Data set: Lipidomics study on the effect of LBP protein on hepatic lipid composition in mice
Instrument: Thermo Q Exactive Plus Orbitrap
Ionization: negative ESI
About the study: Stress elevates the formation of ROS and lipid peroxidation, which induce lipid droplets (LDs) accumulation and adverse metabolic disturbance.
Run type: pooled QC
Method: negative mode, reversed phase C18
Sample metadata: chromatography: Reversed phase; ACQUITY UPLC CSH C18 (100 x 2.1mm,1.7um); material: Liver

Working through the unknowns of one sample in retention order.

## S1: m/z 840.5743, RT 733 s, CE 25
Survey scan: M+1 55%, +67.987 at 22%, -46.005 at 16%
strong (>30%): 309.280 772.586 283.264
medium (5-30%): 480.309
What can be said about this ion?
Ion formula probably C44H84NNaO10P-. Another ion of the same compound would help confirm this. Estimated probability 0.61.
Assigned peaks: 772.586 = C43H83NO8P- (loss of CHNaO2) | 480.309 = C23H47NO7P- | 309.280 = C20H37O2- | 283.264 = C18H35O2-

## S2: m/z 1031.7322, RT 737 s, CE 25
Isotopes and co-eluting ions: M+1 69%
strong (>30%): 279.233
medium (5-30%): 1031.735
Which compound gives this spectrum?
Tentatively CCC=CCC=CCC=CCC=CCCCCC(=O)OCC(COP(=O)(O)OCC(CO)OC(=O)CCCCCCCCCCCCCCCCC)OC(=O)CCCCCCCC=CCC=CCCCCC or a related isomer (C60H105O11P, [M-H]-). Estimated probability 0.51.
Possible structures for C60H105O11P [M-H]- (probability): CCC=CCC=CCC=CCC=CCCCCC(=O)OC(COC(=O)CCCCCCCC=CCC=CCCCCC)COP(=O)(O)OCC(CO)OC(=O)CCCCCCCCCCCCCCCCC (0.30) | CCC=CCC=CCC=CCC=CCCCCC(=O)OCC(COP(=O)(O)OCC(CO)OC(=O)CCCCCCCCCCCCCCCCC)OC(=O)CCCCCCCC=CCC=CCCCCC (0.12) | CCC=CCC=CCC=CCCCCCC(=O)OC(CO)COP(=O)(O)OCC(COC(=O)CCCCCCCC=CCC=CCCCCC)OC(=O)CCCCCCCCCC=CCCCCCCCC (0.06) | CCCC=CCC=CCCCCCCCC(=O)OC(CO)COP(=O)(O)OCC(COC(=O)CCCCCCCC=CCC=CCCCCC)OC(=O)CCCCCCCCCC=CCC=CCCCCC (0.05) | CCCCCC=CCC=CCCCCCCCC(=O)OCC(COP(=O)(O)OCC(CO)OC(=O)CCCCCCCC=CCC=CCCCCC)OC(=O)CCCCCCCC=CCC=CCCCCC (0.04) | other (0.43)
Assigned peaks: 1031.735 = precursor | 279.233 = C18H31O2-

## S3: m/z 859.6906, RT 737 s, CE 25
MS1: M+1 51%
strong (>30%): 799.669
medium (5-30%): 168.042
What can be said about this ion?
Likely formula C47H95N2O6P ([M+HCOO]-, ion C48H96N2O8P-). Estimated probability 0.90.
Assigned peaks: 799.669 = C46H92N2O6P- (loss of C2H4O2) | 168.042 = C4H11NO4P-

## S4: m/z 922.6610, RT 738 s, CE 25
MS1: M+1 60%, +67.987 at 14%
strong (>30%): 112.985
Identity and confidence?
Tentatively the lipid HexCer 42:2;O2 (C48H91NO8, [M+CF3COO]-). Another ion of the same compound would help confirm this. Estimated probability 0.52.
Assigned peaks: 112.985 = C2F3O2-

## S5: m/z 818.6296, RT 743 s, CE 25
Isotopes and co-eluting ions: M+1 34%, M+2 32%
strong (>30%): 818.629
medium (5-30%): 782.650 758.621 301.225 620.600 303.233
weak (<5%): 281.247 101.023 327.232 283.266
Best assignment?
Ion formula probably C45H89NO9P-. This scan alone may not settle the call. Estimated probability 0.78.
Assigned peaks: 818.629 = precursor | 620.600 = C40H78NO3- (loss of C5H11O6P) | 327.232 = C22H31O2- | 303.233 = C20H31O2- | 281.247 = C18H33O2- | 101.023 = C4H5O3-

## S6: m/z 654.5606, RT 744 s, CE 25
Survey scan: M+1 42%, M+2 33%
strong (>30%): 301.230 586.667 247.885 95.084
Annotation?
Ion formula probably C40H77ClNO3-. Another ion of the same compound would help confirm this.

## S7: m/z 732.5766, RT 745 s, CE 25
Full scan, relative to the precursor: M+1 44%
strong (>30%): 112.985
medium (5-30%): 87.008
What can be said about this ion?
Tentatively the lipid Cer 40:2;O2 (C40H77NO3, [M+CF3COO]-). Another ion of the same compound would help confirm this. Estimated probability 0.63.
Assigned peaks: 112.985 = C2F3O2-

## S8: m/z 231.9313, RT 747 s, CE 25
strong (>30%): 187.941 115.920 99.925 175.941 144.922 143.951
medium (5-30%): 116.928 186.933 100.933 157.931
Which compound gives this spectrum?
Likely inorganic or metal-containing ion. Estimated probability 0.80.

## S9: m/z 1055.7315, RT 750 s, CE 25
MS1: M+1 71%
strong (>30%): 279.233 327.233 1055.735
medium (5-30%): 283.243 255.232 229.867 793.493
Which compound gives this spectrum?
Likely formula C62H105O11P ([M-H]-, ion C62H104O11P-). Estimated probability 0.96.
Possible structures for C62H105O11P [M-H]- (probability): CCC=CCC=CCC=CCC=CCC=CCC=CCCC(=O)OC(COC(=O)CCCCCCCC=CCC=CCCCCC)COP(=O)(O)OCC(CO)OC(=O)CCCCCCCCCCCCCCC (0.23) | CCC=CCC=CCC=CCC=CCC=CCC=CCCC(=O)OC(COC(=O)CCCCCCCCCCCCCCC)COP(=O)(O)OCC(CO)OC(=O)CCCCCCCC=CCC=CCCCCC (0.19) | CCC=CCC=CCC=CCC=CCC=CCC=CCCC(=O)OCC(COP(=O)(O)OCC(CO)OC(=O)CCCCCCCCCCCCCCC)OC(=O)CCCCCCCC=CCC=CCCCCC (0.10) | other (0.48)
Assigned peaks: 1055.735 = precursor | 327.233 = C22H31O2- | 283.243 = C21H31- | 279.233 = C18H31O2-

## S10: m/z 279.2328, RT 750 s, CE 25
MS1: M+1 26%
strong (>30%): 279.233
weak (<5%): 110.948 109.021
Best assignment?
The ion is C18H31O2-. May be an in-source fragment.

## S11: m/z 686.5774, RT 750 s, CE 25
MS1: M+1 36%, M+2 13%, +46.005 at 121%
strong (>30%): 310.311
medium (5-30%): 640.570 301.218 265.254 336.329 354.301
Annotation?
Ranked ion formulas (unconfirmed): C40H80NO5S-, score 0.24. Precursor loses CH2O2 to 640.570.

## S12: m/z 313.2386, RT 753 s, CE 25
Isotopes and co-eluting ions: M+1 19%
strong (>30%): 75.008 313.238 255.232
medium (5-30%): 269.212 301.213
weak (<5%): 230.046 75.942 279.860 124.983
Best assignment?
Likely formula C18H34O4 ([M-H]-, ion C18H33O4-).

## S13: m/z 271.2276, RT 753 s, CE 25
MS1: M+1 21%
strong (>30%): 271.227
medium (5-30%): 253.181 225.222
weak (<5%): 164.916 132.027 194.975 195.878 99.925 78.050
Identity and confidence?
Ion formula probably C16H31O3-. This scan alone may not settle the call.

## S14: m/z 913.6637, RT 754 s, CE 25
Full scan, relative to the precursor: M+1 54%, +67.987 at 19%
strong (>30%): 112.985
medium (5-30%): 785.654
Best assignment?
Ion formula probably C48H95N2NaO10P-. Another ion of the same compound would help confirm this. Estimated probability 0.89.
Assigned peaks: 785.654 = C45H90N2O6P- (loss of C3H5NaO4) | 112.985 = C2H2NaO4-

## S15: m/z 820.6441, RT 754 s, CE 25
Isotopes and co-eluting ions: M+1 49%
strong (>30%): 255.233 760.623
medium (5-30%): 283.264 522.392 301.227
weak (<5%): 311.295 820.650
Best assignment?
Tentatively the lipid PC O-36:0 (C44H90NO7P, [M+HCOO]-). Estimated probability 0.62.
Assigned peaks: 820.650 = precursor | 760.623 = C43H87NO7P- (loss of C2H4O2) | 522.392 = C27H57NO6P- | 311.295 = C20H39O2- | 283.264 = C18H35O2- | 255.233 = C16H31O2-

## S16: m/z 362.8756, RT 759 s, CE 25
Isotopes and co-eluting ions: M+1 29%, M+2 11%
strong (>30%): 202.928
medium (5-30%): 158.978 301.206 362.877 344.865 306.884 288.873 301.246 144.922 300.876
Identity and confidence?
Likely inorganic or metal-containing ion. Estimated probability 0.80.

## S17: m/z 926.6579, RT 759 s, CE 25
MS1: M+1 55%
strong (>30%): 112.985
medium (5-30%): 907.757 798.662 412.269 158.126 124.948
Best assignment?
Tentatively the lipid HexCer 41:1;O3 (C47H91NO9, [M+CF3COO]-). Another ion of the same compound would help confirm this. Estimated probability 0.60.
Assigned peaks: 112.985 = C2F3O2-

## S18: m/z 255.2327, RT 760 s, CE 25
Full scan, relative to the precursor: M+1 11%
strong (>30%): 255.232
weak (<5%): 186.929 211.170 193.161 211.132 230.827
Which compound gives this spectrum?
Ion formula probably C16H31O2-. This scan alone may not settle the call.

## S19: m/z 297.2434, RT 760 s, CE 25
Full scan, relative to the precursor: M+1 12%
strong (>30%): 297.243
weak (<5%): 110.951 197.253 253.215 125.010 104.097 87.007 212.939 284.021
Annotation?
The ion is C18H33O3-. This scan alone may not settle the call.

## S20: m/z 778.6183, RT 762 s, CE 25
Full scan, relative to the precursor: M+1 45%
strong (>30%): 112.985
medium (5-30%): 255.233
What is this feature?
Probably Cer 42:1;O3, C42H83NO4, as [M+CF3COO]-. Another ion of the same compound would help confirm this. Estimated probability 0.76.
Assigned peaks: 255.233 = C16H31O2- | 112.985 = C2F3O2-

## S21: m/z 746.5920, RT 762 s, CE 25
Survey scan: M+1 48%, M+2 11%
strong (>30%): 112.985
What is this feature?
The ion is C43H81NNaO7-. Another ion of the same compound would help confirm this.

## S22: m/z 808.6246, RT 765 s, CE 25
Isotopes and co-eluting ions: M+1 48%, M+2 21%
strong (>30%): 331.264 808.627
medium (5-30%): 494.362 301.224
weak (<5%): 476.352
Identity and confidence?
Tentatively the lipid PE O-42:4 (C47H88NO7P, [M-H]-). Estimated probability 0.52.
Assigned peaks: 808.627 = precursor | 494.362 = C25H53NO6P- | 476.352 = C25H51NO5P- | 331.264 = C22H35O2-

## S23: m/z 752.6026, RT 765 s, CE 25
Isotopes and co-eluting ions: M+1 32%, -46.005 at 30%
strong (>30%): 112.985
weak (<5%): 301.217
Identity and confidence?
Ion formula probably C42H83NNaO8-. Another ion of the same compound would help confirm this. Estimated probability 0.75.
Assigned peaks: 301.217 = C20H29O2- | 112.985 = C2H2NaO4-

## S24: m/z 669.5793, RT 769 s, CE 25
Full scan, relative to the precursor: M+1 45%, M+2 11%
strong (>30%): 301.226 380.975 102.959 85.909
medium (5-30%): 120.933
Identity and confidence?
Likely inorganic or metal-containing ion. Estimated probability 0.65.

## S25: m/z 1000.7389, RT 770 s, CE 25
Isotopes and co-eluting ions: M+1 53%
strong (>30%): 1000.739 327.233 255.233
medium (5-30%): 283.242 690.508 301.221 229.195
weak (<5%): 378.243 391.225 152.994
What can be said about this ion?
Tentatively CCC=CCC=CCC=CCC=CCC=CCC=CCCC(=O)OC(COC(=O)CCCCCCCCCCCCCCC)COP(=O)(O)OCCNC(=O)CCCCCCCCCCCCCCC or a related isomer (C59H104NO9P, [M-H]-). Estimated probability 0.55.
Possible structures for C59H104NO9P [M-H]- (probability): CCC=CCC=CCC=CCC=CCC=CCC=CCCC(=O)OC(COC(=O)CCCCCCCCCCCCCCC)COP(=O)(O)OCCNC(=O)CCCCCCCCCCCCCCC (0.55) | CCC=CCC=CCC=CCC=CCC=CCC=CCCC(=O)OCC(COP(=O)(O)OCCNC(=O)CCCCCCCCCCCCCCC)OC(=O)CCCCCCCCCCCCCCC (0.17) | other (0.28)
Assigned peaks: 1000.739 = precursor | 391.225 = C19H36O6P- | 378.243 = C25H32NO2- | 327.233 = C22H31O2- | 283.242 = C21H31- | 255.233 = C16H31O2-

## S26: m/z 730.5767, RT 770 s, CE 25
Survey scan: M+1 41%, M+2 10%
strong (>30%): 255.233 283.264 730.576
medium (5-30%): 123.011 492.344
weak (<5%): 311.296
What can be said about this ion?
Likely formula C41H82NO7P ([M-H]-, ion C41H81NO7P-). Likely class: Glycerophospholipids. Estimated probability 0.91.
Assigned peaks: 730.576 = precursor | 311.296 = C20H39O2- | 283.264 = C18H35O2- | 255.233 = C16H31O2-

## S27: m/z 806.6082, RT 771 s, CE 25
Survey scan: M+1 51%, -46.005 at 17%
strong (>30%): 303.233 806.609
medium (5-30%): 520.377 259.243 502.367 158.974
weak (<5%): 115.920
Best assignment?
Ion formula probably C47H85NO7P-. Estimated probability 0.83.
Assigned peaks: 806.609 = precursor | 520.377 = C27H55NO6P- | 502.367 = C27H53NO5P- | 303.233 = C20H31O2- | 259.243 = C19H31-

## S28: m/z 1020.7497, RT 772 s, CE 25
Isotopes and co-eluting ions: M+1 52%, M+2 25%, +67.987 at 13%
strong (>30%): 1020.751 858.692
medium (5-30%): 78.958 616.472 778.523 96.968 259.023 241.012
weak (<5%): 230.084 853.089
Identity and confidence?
Ion formula probably C55H104NO15-. The selected precursor is its M+2 isotope peak.

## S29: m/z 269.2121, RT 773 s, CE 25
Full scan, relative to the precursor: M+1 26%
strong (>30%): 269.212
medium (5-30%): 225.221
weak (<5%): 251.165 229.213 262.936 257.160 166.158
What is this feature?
Ion formula probably C16H29O3-.

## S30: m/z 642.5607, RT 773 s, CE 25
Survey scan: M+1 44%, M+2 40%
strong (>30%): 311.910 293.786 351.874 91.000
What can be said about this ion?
Likely inorganic or metal-containing ion. Estimated probability 0.65.
